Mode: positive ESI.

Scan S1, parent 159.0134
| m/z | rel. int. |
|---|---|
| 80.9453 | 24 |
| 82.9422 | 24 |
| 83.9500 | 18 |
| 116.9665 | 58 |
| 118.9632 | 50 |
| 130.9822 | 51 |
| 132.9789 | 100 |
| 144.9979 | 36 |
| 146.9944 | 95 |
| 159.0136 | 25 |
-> Likely inorganic or metal-containing ion. Estimated probability 0.80. It comes off at 2066 s.

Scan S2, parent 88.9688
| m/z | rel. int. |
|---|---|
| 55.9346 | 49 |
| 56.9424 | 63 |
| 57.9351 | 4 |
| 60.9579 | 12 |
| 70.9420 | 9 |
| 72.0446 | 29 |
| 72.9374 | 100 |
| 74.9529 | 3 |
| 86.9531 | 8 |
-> Likely inorganic or metal-containing ion. Estimated probability 0.80. It comes off at 2066 s.

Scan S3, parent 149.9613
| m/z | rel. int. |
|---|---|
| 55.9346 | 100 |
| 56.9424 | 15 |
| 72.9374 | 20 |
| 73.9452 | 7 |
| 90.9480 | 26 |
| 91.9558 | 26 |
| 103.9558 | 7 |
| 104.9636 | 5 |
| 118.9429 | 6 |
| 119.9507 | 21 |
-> Likely inorganic or metal-containing ion. Estimated probability 0.80. It comes off at 2065 s.

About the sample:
Organism: Mus musculus
MS platform: Orbitrap ID-X
Preparation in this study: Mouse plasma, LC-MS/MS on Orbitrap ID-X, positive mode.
Run details: material: plasma; treatment: Bothrops atrox venom; method: positive mode, Orbitrap ID-X; time: 6 h
Data set: Snake Metabolomics bothrops Daboia
